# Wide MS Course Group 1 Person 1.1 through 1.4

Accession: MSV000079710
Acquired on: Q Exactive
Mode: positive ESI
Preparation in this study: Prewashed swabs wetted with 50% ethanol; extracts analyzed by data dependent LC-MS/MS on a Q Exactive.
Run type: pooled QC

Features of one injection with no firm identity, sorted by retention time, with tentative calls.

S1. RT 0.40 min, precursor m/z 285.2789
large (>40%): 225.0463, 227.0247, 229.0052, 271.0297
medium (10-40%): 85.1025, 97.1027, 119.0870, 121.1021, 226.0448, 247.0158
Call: Best ion formula, uncertain: C18H37O2+. Much of the strong signal is not assigned to this ion.

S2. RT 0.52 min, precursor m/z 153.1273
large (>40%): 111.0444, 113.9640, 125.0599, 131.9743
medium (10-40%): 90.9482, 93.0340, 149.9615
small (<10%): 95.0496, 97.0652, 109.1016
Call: Likely formula C10H16O ([M+H]+, ion C10H17O+). Much of the strong signal is not assigned to this ion.

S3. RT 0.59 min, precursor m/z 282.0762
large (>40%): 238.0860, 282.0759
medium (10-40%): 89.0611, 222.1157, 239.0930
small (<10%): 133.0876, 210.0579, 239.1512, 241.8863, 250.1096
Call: Neutral losses: CO2 to 238.0860. Tentative formulas, best first: C16H12NO4+, score 0.12. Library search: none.
